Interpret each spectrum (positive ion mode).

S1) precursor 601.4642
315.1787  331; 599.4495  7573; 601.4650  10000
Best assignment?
Best ion formula, uncertain: C32H66NaO8+. Another ion of the same compound would help confirm this. Elutes at 513 s.

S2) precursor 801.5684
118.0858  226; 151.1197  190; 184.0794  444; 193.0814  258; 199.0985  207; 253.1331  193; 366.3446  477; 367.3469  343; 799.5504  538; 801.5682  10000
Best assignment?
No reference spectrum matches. Formula: undetermined. Small ions: 118.0858 C5H12NO2+. Elutes at 520 s.

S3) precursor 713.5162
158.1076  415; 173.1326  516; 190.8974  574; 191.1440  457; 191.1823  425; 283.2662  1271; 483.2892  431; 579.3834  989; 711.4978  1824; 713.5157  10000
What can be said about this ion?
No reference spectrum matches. Formula: undetermined. Small ions: 173.1326 C13H17+. Elutes at 523 s.

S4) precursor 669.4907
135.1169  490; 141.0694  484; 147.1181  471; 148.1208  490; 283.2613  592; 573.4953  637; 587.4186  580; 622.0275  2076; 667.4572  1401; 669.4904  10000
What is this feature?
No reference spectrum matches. Formula: undetermined. Small ions: 141.0694 C11H9+, 135.1169 C10H15+. Elutes at 525 s.

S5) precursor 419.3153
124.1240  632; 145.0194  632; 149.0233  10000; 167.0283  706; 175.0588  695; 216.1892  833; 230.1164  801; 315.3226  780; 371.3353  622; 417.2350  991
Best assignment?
Best ion formula, uncertain: C26H43O4+. Class: Benzene and substituted derivatives. (p = 0.57). Elutes at 529 s.
Peak formulas, by exact mass: 149.0233 C8H5O3+

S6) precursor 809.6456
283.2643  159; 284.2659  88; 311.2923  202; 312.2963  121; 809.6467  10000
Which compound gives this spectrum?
[M+Na]+ of C46H90O9; a weak lead is CCCCCCCCCCCCCCCCCC(=O)OCCOCCOCCOCCOCCOCCOC(=O)CCCCCCCCCCCCCCC or something close to it. Another ion of the same compound would help confirm this. (p = 0.69). Elutes at 538 s.
Peak formulas, by exact mass: 809.6467 precursor; 311.2923 C20H39O2+; 283.2643 C18H35O2+

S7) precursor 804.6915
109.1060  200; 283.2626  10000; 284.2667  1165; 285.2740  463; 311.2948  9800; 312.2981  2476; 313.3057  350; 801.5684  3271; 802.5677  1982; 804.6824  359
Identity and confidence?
Likely CCCCCCCCCCCCCCCCCC(=O)OCCOCCOCCOCCOCCOCCOC(=O)CCCCCCCCCCCCCCC or a close isomer (C46H90O9, [M+NH4]+). (p = 0.71). Elutes at 539 s.
Structure candidates for C46H90O9 [M+NH4]+, most likely first: CCCCCCCCCCCCCCCCCC(=O)OCCOCCOCCOCCOCCOCCOC(=O)CCCCCCCCCCCCCCC, p=0.71; none of these, p=0.29
Peak formulas, by exact mass: 804.6824 precursor; 311.2948 C20H39O2+; 283.2626 C18H35O2+

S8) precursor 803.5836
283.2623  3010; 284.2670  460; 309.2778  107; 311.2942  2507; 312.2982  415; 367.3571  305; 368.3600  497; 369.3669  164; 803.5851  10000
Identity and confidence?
C42H84NaO12+; most likely C42H84O12 as [M+Na]+. No structure assigned. Another ion of the same compound would help confirm this. (p = 0.89). Elutes at 545 s.
Peak formulas, by exact mass: 803.5851 precursor; 367.3571 C24H47O2+; 311.2942 C20H39O2+; 283.2623 C18H35O2+

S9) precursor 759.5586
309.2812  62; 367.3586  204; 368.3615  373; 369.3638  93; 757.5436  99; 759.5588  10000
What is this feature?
Best ion formula, uncertain: C40H80NaO11+. (p = 0.66). Elutes at 546 s.
Structure candidates for C40H80O11 [M+Na]+, most likely first: CCCCCCCCCCCCCCCCCCCCCC(=O)OCCOCCOCCOCCOCCOCCOCCOCCOCCO (in silico), p=0.21; none of these, p=0.79
Peak formulas, by exact mass: 759.5588 precursor; 367.3586 C24H47O2+

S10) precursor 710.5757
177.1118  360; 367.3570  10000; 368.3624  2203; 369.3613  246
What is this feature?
[M+NH4]+ of C38H76O10; a weak lead is CCCCCCCCCCCCCCCCCCCCCC(=O)OCCOCCOCCOCCOCCOCCOCCOCCO or something close to it. Class: Fatty Acyls. (p = 0.70). Elutes at 548 s.
Structure candidates for C38H76O10 [M+NH4]+, most likely first: CCCCCCCCCCCCCCCCCCCCCC(=O)OCCOCCOCCOCCOCCOCCOCCOCCO, p=0.70; none of these, p=0.30
Peak formulas, by exact mass: 367.3570 C24H47O2+

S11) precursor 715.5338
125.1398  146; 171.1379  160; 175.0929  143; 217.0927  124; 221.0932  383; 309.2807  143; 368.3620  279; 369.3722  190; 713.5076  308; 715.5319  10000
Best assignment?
The ion is C38H76NaO10+. Another ion of the same compound would help confirm this. Elutes at 549 s.

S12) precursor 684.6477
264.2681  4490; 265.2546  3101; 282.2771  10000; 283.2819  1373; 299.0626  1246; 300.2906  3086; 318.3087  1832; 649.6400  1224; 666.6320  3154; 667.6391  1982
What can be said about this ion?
Best ion formula, uncertain: C42H86NO5+. This scan alone may not settle the call. (p = 0.77). Elutes at 555 s.
Peak formulas, by exact mass: 300.2906 C18H38NO2+; 282.2771 C18H36NO+; 264.2681 C18H34N+

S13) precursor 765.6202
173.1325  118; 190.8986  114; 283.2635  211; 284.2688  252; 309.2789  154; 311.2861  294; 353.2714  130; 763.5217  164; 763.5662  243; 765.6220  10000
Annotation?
Best ion formula, uncertain: C44H86NaO8+. Another ion of the same compound would help confirm this. Elutes at 556 s.

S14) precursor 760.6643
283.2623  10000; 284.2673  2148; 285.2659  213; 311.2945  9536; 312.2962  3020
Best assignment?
Likely CCCCCCCCCCCCCCCCCC(=O)OCCOCCOCCOCCOCCOC(=O)CCCCCCCCCCCCCCC or a close isomer (C44H86O8, [M+NH4]+). Class: Glycerolipids. (p = 0.78). Elutes at 564 s.
Structure candidates for C44H86O8 [M+NH4]+, most likely first: CCCCCCCCCCCCCCCCCC(=O)OCCOCCOCCOCCOCCOC(=O)CCCCCCCCCCCCCCC, p=0.78; none of these, p=0.22
Peak formulas, by exact mass: 311.2945 C20H39O2+; 283.2623 C18H35O2+

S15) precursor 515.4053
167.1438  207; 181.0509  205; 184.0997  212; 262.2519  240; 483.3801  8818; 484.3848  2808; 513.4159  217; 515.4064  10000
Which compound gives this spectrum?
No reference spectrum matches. Ranked ion formulas (unconfirmed): C28H55N2O6+, score 0.21. Precursor loses CH4O to 483.3801. Elutes at 572 s.

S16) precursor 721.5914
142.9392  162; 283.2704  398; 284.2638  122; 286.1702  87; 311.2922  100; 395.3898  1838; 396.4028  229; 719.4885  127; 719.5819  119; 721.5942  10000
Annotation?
Best ion formula, uncertain: C44H81O7+. This scan alone may not settle the call. (p = 0.71). Elutes at 578 s.
Structure candidates for C44H80O7 [M+H]+, most likely first: CCCCCCCCCCCCCCCCCCCCC1OC(=O)CC2(O)CC(=O)OC1(CCCCCCCCCCCCCCCC)OC2=O, p=0.10; CCCCCCCCCCCCCCCCC12OC(=O)CC(O)(CC(=O)OC1CCCCCCCCCCCCCCCCCC(C)C)C(=O)O2, p=0.03; none of these, p=0.87
Peak formulas, by exact mass: 721.5942 precursor; 395.3898 C26H51O2+; 311.2922 C20H39O2+

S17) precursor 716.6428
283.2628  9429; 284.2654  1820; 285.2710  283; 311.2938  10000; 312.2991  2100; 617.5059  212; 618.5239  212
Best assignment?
Likely CCCCCCCCCCCCCCCCCC(=O)OCCOCCOCCOCCOC(=O)CCCCCCCCCCCCCCC or a close isomer (C42H82O7, [M+NH4]+). Class: Glycerolipids. (p = 0.78). Elutes at 586 s.
Structure candidates for C42H82O7 [M+NH4]+, most likely first: CCCCCCCCCCCCCCCCCC(=O)OCCOCCOCCOCCOC(=O)CCCCCCCCCCCCCCC, p=0.78; none of these, p=0.22
Peak formulas, by exact mass: 311.2938 C20H39O2+; 283.2628 C18H35O2+

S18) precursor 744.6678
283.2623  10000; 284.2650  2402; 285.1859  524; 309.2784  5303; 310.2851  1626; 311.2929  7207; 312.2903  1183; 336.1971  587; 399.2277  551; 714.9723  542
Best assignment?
Best ion formula, uncertain: C44H90NO7+. (p = 0.70). Elutes at 587 s.
Structure candidates for C44H86O7 [M+NH4]+, most likely first: CCCCCCCCCCCCCCCCCC(=O)OCCOCCOCCOCCOC(=O)CCCCCCCCCCCCCCCCC, p=0.39; CC(C)CCCCCCCCCCCCCCC(=O)OCCOCCOCCOCCOC(=O)CCCCCCCCCCCCCCC(C)C, p=0.10; CCCCCCCCC=CCCCCCCCCOCCOCCOCCOCCOCCOC(=O)CCCCCCCCCCCCCCC (in silico), p=0.03; none of these, p=0.48
Peak formulas, by exact mass: 312.2903 C19H38NO2+; 311.2929 C20H39O2+; 309.2784 C20H37O2+; 285.1859 C19H25O2+; 283.2623 C18H35O2+

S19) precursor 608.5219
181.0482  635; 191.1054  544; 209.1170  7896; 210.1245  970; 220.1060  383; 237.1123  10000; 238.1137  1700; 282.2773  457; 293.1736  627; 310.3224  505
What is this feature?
Best ion formula, uncertain: C37H70NO5+. (p = 0.59). Elutes at 599 s.
Peak formulas, by exact mass: 293.1736 C17H25O4+; 282.2773 C18H36NO+; 237.1123 C13H17O4+; 209.1170 C12H17O3+; 191.1054 C12H15O2+; 181.0482 C9H9O4+

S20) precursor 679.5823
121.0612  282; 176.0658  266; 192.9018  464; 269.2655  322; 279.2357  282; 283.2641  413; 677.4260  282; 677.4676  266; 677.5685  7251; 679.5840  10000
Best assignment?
Best ion formula, uncertain: C42H79O6+. This scan alone may not settle the call. Elutes at 600 s.

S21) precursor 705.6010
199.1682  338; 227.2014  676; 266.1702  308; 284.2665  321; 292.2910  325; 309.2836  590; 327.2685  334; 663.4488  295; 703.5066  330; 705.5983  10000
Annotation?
Best ion formula, uncertain: C42H82NaO6+. Another ion of the same compound would help confirm this. Elutes at 603 s.

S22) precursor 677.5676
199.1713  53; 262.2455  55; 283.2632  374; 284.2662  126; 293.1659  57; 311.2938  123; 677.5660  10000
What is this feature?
Best ion formula, uncertain: C42H77O6+. This scan alone may not settle the call. (p = 0.79). Elutes at 604 s.
Peak formulas, by exact mass: 677.5660 precursor; 311.2938 C20H39O2+; 283.2632 C18H35O2+

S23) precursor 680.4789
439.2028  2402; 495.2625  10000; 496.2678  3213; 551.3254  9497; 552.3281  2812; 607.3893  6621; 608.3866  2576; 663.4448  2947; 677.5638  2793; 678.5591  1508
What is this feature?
Best ion formula, uncertain: C42H67NO4P+. Class: Organic phosphoric acids and derivatives. (p = 0.86). Elutes at 615 s.
Peak formulas, by exact mass: 608.3866 C37H55NO4P+; 607.3893 C38H56O4P+; 551.3254 C34H48O4P+; 495.2625 C30H40O4P+; 439.2028 C26H32O4P+

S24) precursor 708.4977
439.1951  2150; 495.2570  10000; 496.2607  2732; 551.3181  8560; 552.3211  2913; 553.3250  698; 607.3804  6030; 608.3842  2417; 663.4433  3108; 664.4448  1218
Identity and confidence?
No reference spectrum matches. Ranked ion formulas (unconfirmed): C38H71NNaO9+, score 0.11. Elutes at 616 s.

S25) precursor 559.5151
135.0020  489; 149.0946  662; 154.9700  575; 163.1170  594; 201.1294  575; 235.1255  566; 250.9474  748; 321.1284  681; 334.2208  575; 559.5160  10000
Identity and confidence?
The ion is C34H68N2NaO2+. Another ion of the same compound would help confirm this. Elutes at 621 s.

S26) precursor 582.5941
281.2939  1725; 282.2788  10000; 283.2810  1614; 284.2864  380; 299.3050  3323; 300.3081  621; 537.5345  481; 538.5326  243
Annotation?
Likely N-[2-(hexadecanoylamino)ethyl]octadecanamide, CCCCCCCCCCCCCCCCCC(=O)NCCNC(=O)CCCCCCCCCCCCCCC or a close isomer (C36H72N2O2, [M+NH4]+). (p = 0.71). Elutes at 623 s.
Structure candidates for C36H72N2O2 [M+NH4]+, most likely first: N-[2-(hexadecanoylamino)ethyl]octadecanamide, CCCCCCCCCCCCCCCCCC(=O)NCCNC(=O)CCCCCCCCCCCCCCC, p=0.71; none of these, p=0.29
Peak formulas, by exact mass: 537.5345 C34H69N2O2+; 299.3050 C18H39N2O+; 282.2788 C18H36NO+; 281.2939 C18H37N2+

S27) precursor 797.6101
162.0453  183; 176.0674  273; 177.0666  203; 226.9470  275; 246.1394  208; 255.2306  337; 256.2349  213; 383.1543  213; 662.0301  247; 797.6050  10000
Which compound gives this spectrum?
Best ion formula, uncertain: C44H86NaO10+. Another ion of the same compound would help confirm this. Elutes at 629 s.

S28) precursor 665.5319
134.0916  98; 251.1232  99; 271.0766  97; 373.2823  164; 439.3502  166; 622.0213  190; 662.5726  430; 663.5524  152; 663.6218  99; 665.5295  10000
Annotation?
Reads as inorganic or metal-containing ion. This scan alone may not settle the call. (p = 0.78). Elutes at 646 s.

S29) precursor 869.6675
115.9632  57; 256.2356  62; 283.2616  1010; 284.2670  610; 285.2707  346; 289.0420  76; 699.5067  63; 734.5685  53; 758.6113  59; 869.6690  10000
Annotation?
Best ion formula, uncertain: C55H90NaO6+. Elutes at 668 s.
Peak formulas, by exact mass: 869.6690 precursor; 283.2616 C18H35O2+

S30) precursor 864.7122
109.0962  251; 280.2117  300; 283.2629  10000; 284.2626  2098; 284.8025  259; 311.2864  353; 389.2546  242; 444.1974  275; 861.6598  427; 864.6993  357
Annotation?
Best ion formula, uncertain: C55H94NO6+. Elutes at 670 s.
Peak formulas, by exact mass: 864.6993 precursor; 283.2629 C18H35O2+

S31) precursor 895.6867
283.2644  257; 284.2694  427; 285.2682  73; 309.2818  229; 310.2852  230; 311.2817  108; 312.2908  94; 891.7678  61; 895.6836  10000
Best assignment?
Best ion formula, uncertain: C50H96NaO11+. Another ion of the same compound would help confirm this. (p = 0.69). Elutes at 671 s.
Peak formulas, by exact mass: 895.6836 precursor; 283.2644 C18H35O2+

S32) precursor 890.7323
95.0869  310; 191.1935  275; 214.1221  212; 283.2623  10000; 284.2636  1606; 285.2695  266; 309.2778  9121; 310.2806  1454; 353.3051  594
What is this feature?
Best ion formula, uncertain: C50H100NO11+. (p = 0.71). Elutes at 672 s.
Structure candidates for C50H96O11 [M+NH4]+, most likely first: CCCCCCCCC=CCCCCCCCC(=O)OCCOCCOCCOCCOCCOCCOCCOCCOC(=O)CCCCCCCCCCCCCCC (in silico), p=0.20; none of these, p=0.80
Peak formulas, by exact mass: 353.3051 C22H41O3+; 309.2778 C20H37O2+; 283.2623 C18H35O2+

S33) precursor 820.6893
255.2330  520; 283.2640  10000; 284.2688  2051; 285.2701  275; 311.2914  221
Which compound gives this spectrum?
[M+NH4]+ of C46H90O10; a weak lead is CCCCCCCCCCCCCCCC(=O)OCCOCCOCCOCCOCCOCCOCCOC(=O)CCCCCCCCCCCCCCC or something close to it. (p = 0.54). Elutes at 673 s.
Structure candidates for C46H90O10 [M+NH4]+, most likely first: CCCCCCCCCCCCCCCC(=O)OCCOCCOCCOCCOCCOCCOCCOC(=O)CCCCCCCCCCCCCCC, p=0.54; none of these, p=0.46
Peak formulas, by exact mass: 283.2640 C18H35O2+; 255.2330 C16H31O2+

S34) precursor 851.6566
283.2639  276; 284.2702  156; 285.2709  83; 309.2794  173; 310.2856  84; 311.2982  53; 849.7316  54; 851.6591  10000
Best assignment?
C48H92NaO10+; most likely C48H92O10 as [M+Na]+. No structure assigned. Class: Glycerolipids. Another ion of the same compound would help confirm this. (p = 0.84). Elutes at 675 s.
Peak formulas, by exact mass: 851.6591 precursor; 309.2794 C20H37O2+; 283.2639 C18H35O2+

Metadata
Organism: Actinomycetes
Preparation in this study: Actinomycete culture extracts (ethyl acetate, DCM/MeOH and other fractions); UltiMate 3000 UPLC with Bruker Maxis Q-TOF, ESI.
Dataset: T ISH SEVEN STRAIN MODELLING
